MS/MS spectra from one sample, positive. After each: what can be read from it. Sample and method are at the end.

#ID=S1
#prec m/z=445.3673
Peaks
mass=81.0697;height=4.7 (C6H9+)
mass=83.0855;height=10.9 (C6H11+)
mass=96.0859;height=4.3
mass=131.0861;height=3.9
mass=149.0965;height=13.7 (C10H13O+)
mass=150.1014;height=4.2
mass=165.0911;height=64.7 (C10H13O2+)
mass=166.0934;height=8.8
mass=177.0916;height=8.5 (C11H13O2+)
mass=189.0840;height=4.4
mass=191.1063;height=10.6 (C12H15O2+)
mass=201.1275;height=4.3 (C14H17O+)
mass=205.1239;height=13.8
mass=219.1399;height=7.9
mass=231.1369;height=5.7 (C15H19O2+)
mass=359.2910;height=4.7
mass=377.2614;height=5.7
mass=409.3541;height=6.1
mass=411.3596;height=3.8
mass=427.3546;height=100.0 (C29H47O2+ (loss of H2O))
mass=428.3584;height=19.2
mass=443.3305;height=8.4
Interpretation: Likely formula C29H48O3 ([M+H]+, ion C29H49O3+). RT 7.4 min.
Candidates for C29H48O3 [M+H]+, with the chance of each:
Cc1c(C)c2c(c(C)c1O)CC(=O)C(C)(CCCC(C)CCCC(C)CCCC(C)C)O2, p=0.04
Cc1c(C)c2c(c(C)c1O)CCC(C)(CCCC(C)CCCC(C)CCCC(C)C=O)O2 (in silico), p=0.03
Cc1c(C)c2c(c(C)c1O)CCC(C)(CCCC(C)CCCC(C)CCCC1(C)CO1)O2 (in silico), p=0.03
other, p=0.90

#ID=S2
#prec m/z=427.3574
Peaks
mass=81.0706;height=10.9 (C6H9+)
mass=119.0860;height=8.5 (C9H11+)
mass=133.0996;height=19.8
mass=149.0934;height=8.2
mass=157.1036;height=6.3
mass=159.1174;height=9.9 (C12H15+)
mass=161.1302;height=7.9
mass=164.1124;height=6.3
mass=165.0902;height=95.5 (C10H13O2+)
mass=166.0963;height=6.9
mass=175.1117;height=7.2 (C12H15O+)
mass=177.0915;height=12.3 (C11H13O2+)
mass=191.1083;height=10.0
mass=199.1204;height=6.1
mass=203.1094;height=6.3
mass=205.1225;height=17.2 (C13H17O2+)
mass=206.1207;height=7.0
mass=211.1460;height=7.8
mass=226.9520;height=9.7
mass=275.2048;height=9.1
mass=411.3539;height=16.3
mass=427.3570;height=100.0 (C29H47O2+ precursor)
Interpretation: Likely formula C29H46O2 ([M+H]+, ion C29H47O2+). RT 7.4 min.
Candidates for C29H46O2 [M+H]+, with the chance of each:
CC(C)=CCCC(C)=CCCC(C)CCCC1(C)CCc2c(C)c(O)c(C)c(C)c2O1, p=0.31
Cc1c(C)c2c(c(C)c1O)CCC(C)(CCCC(C)CC=CC(C)C=CCC(C)C)O2, p=0.22
C=CC(C(C)CCC=C(C)CCCC(C)C)C1(C)CCc2c(C)c(O)c(C)c(C)c2O1, p=0.04
other, p=0.43

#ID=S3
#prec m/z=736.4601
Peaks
mass=130.0530;height=4.4
mass=154.0856;height=4.3 (C8H12NO2+)
mass=162.0212;height=24.4 (C5H8NO3S+)
mass=164.0191;height=6.5 (C4H6NO6+)
mass=165.0900;height=51.8 (C10H13O2+)
mass=166.0922;height=4.2
mass=179.0485;height=25.9
mass=180.0513;height=4.1
mass=181.0407;height=4.2
mass=233.0552;height=7.7 (C11H9N2O4+)
mass=308.0367;height=4.9 (C17H10NO3S+)
mass=308.0889;height=100.0
mass=309.0933;height=18.9
mass=421.2313;height=6.5 (C22H33N2O6+)
mass=539.4594;height=4.3
mass=556.4573;height=23.3 (C32H62NO6+ (loss of C7H4N2O2S))
mass=557.4698;height=12.4
mass=574.4680;height=36.3
mass=575.4614;height=7.4
mass=607.4203;height=4.5
mass=733.4713;height=4.2
mass=736.4604;height=25.9 (C39H66N3O8S+ precursor)
Interpretation: Likely formula C39H65N3O8S ([M+H]+, ion C39H66N3O8S+). A better scan would help confirm this. RT 7.4 min.

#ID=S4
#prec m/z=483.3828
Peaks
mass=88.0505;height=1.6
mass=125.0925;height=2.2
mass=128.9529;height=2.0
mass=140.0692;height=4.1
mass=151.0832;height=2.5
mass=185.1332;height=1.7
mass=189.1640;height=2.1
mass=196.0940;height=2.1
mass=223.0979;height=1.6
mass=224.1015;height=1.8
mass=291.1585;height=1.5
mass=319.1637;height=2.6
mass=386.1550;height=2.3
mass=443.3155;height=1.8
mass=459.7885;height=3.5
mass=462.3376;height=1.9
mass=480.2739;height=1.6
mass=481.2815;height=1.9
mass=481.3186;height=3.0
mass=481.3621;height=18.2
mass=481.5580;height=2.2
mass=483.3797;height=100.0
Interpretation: Best ion formula, uncertain: C32H51O3+. A better scan would help confirm this. RT 7.4 min.

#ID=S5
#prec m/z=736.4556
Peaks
mass=162.0250;height=5.6
mass=165.0903;height=30.2 (C10H13O2+)
mass=166.0940;height=12.6
mass=172.0990;height=6.2
mass=179.0477;height=19.2 (C5H11N2O3S+)
mass=180.0513;height=3.3
mass=190.1036;height=3.7
mass=226.9508;height=3.4
mass=233.0562;height=9.2 (C11H9N2O4+)
mass=308.0897;height=100.0
mass=309.0921;height=10.9
mass=310.0857;height=6.2
mass=337.1052;height=7.0
mass=377.1812;height=3.7
mass=429.3350;height=4.2 (C28H45O3+)
mass=556.4587;height=5.8
mass=557.4568;height=4.5
mass=574.4695;height=12.4
mass=575.4783;height=4.7 (C35H63N2O4+ (loss of C4H3NO4S))
mass=713.0980;height=3.4
mass=734.5247;height=3.4
mass=736.4572;height=19.8 (C39H66N3O8S+ precursor)
Interpretation: Likely formula C39H65N3O8S ([M+H]+, ion C39H66N3O8S+). RT 7.4 min.

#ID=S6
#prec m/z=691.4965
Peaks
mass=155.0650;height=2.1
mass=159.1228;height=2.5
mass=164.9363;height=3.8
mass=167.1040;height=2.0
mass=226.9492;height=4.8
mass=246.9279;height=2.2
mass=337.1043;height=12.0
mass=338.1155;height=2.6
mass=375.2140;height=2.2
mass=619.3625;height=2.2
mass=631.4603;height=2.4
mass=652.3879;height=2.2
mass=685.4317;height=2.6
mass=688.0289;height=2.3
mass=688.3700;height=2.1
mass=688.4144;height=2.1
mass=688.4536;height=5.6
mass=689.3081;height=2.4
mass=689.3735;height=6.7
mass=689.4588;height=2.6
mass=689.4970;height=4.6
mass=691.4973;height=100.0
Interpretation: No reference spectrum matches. No formula scored well. RT 7.5 min.

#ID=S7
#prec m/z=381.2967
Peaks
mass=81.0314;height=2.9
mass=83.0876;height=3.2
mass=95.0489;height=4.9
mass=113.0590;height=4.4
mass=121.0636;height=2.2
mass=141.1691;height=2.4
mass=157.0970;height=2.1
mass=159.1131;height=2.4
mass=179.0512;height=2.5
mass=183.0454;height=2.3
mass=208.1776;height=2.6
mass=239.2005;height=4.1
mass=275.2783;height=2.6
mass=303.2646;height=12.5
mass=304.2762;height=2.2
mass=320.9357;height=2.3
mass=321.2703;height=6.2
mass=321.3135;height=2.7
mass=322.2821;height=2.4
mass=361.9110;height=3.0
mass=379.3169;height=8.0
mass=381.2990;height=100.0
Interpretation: Best ion formula, uncertain: C21H42NaO4+. A better scan would help confirm this. RT 7.5 min.

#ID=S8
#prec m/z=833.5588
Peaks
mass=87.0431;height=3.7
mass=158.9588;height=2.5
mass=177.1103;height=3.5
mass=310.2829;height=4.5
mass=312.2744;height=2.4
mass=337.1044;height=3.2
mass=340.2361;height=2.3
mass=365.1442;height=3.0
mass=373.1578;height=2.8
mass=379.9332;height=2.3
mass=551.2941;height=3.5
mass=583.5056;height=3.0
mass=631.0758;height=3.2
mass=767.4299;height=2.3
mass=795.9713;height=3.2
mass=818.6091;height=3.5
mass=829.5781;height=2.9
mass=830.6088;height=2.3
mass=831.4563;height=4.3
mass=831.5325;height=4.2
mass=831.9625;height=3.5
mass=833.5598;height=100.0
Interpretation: Best ion formula, uncertain: C42H82NaO14+. Another ion of the same compound would help confirm this. RT 7.5 min.

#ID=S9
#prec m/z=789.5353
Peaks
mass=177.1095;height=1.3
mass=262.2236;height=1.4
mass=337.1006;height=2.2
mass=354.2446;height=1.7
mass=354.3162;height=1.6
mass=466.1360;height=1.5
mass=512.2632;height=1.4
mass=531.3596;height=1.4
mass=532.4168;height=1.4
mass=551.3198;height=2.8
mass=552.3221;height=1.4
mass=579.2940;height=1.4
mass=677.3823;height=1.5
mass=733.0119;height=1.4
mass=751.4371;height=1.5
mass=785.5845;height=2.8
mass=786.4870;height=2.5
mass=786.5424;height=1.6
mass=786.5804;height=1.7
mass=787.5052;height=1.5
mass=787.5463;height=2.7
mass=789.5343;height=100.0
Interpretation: Best ion formula, uncertain: C40H78NaO13+. Another ion of the same compound would help confirm this. RT 7.5 min.

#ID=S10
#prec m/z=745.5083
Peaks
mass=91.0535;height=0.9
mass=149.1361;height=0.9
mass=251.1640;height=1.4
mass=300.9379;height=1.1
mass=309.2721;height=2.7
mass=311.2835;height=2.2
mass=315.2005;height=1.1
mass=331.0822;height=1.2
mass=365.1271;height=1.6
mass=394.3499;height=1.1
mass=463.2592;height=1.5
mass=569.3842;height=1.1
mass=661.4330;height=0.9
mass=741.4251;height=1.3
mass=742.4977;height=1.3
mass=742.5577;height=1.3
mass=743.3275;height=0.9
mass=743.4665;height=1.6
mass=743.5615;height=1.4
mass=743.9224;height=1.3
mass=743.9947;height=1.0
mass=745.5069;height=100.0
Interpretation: Best ion formula, uncertain: C38H74NaO12+. A better scan would help confirm this. RT 7.5 min.

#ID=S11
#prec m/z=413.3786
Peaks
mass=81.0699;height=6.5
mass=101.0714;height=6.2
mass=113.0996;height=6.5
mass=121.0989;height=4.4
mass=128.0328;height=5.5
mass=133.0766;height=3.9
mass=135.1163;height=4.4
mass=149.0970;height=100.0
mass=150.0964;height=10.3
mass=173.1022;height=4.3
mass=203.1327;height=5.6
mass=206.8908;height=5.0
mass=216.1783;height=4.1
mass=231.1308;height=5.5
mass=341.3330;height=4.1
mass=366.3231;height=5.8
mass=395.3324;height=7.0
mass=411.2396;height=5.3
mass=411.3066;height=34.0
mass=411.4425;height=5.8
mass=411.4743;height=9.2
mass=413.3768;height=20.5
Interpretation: Best ion formula, uncertain: C29H49O+. A better scan would help confirm this. RT 7.6 min.

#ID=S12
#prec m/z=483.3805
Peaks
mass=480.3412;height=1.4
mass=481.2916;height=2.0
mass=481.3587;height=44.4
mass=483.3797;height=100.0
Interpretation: Best ion formula, uncertain: C30H52NaO3+. A better scan would help confirm this. RT 7.7 min.

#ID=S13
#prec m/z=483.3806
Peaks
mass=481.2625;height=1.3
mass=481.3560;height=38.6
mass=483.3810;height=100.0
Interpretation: Best ion formula, uncertain: C30H52NaO3+. A better scan would help confirm this. RT 7.7 min.

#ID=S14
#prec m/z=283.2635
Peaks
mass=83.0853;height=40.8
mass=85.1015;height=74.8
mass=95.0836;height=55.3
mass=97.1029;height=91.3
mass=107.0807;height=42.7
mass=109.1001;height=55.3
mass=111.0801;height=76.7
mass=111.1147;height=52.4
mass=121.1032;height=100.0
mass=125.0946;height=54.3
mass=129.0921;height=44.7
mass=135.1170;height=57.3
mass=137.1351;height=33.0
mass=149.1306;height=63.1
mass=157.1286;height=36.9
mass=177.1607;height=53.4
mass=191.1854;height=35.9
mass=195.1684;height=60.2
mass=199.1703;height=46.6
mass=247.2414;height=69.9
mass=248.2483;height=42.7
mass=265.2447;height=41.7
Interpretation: Composition C18H35O2+; not identified further. Much of the strong signal is not assigned to this ion. RT 7.7 min.

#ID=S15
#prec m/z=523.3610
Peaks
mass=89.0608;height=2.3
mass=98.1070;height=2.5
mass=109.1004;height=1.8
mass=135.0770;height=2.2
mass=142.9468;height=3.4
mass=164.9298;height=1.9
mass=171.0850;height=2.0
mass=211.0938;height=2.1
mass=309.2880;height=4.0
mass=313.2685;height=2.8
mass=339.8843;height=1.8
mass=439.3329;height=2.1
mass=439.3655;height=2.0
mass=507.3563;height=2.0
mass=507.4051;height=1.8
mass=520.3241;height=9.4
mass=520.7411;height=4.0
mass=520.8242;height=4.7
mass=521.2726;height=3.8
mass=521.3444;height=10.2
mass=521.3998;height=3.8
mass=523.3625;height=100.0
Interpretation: Best ion formula, uncertain: C30H51O7+. A better scan would help confirm this. RT 7.7 min.

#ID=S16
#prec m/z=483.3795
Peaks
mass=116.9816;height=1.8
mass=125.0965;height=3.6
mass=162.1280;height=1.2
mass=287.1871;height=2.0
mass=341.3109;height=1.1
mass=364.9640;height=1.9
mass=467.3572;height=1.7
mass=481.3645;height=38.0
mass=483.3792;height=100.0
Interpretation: Best ion formula, uncertain: C30H52NaO3+. A better scan would help confirm this. RT 7.7 min.

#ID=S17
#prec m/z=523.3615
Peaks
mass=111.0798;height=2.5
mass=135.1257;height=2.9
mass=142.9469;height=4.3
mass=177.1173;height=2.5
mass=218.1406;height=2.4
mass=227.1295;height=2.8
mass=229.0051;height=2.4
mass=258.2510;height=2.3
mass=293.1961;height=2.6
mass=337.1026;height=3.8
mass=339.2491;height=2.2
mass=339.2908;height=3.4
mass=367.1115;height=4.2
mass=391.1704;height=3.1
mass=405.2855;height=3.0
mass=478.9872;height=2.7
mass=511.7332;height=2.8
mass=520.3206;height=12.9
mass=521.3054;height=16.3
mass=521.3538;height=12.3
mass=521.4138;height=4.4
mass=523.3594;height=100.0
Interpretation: Best ion formula, uncertain: C30H51O7+. A better scan would help confirm this. RT 7.7 min.

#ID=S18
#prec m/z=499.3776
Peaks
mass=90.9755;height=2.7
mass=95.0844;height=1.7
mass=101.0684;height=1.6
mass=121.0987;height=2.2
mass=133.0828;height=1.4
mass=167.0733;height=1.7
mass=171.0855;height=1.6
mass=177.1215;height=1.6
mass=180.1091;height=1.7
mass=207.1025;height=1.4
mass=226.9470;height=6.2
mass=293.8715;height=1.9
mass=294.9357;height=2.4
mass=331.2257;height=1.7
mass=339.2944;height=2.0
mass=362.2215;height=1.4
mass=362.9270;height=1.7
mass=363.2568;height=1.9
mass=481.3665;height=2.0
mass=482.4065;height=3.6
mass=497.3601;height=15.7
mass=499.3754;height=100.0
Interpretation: Best ion formula, uncertain: C30H52NaO4+. A better scan would help confirm this. RT 7.8 min.

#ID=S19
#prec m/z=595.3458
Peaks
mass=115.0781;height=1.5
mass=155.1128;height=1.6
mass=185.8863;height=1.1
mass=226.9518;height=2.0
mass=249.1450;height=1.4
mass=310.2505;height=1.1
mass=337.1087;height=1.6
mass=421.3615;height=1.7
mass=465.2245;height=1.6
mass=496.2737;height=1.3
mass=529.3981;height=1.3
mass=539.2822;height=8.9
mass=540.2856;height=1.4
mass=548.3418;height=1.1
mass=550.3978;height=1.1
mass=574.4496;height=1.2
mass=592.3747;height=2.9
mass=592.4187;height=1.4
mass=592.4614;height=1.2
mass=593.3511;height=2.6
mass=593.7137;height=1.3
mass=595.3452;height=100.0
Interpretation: Best ion formula, uncertain: C30H52NaO10+. Another ion of the same compound would help confirm this. RT 7.9 min.

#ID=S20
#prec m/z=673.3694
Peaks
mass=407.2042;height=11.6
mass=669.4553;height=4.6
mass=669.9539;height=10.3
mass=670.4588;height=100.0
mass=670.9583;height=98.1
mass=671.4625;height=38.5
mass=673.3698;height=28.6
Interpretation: Best ion formula, uncertain: C39H54NaO8+. Another ion of the same compound would help confirm this. Much of the strong signal is not assigned to this ion. RT 7.9 min.

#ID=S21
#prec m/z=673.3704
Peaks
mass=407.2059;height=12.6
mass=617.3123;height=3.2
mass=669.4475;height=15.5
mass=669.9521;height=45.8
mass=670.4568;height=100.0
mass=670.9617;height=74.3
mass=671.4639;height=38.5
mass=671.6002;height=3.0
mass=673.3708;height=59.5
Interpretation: Best ion formula, uncertain: C39H54NaO8+. Another ion of the same compound would help confirm this. Much of the strong signal is not assigned to this ion. RT 7.9 min.

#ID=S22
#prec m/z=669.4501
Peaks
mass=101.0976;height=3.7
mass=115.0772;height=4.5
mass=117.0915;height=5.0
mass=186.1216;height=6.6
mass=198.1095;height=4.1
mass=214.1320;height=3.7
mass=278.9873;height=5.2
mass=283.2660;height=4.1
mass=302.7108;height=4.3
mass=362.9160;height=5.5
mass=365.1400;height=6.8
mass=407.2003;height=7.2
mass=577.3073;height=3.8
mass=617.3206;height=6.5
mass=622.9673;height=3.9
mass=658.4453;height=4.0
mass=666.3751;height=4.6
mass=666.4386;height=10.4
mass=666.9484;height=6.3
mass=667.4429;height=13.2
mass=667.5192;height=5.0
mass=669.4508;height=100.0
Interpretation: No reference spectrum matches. No formula scored well. Small ions: 117.0915 C6H13O2+. RT 7.9 min.

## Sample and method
Organism or sample type: Homo sapiens
Mass spectrometer: maXis
Sample metadata: material: feces
Study: Danone fermentation study
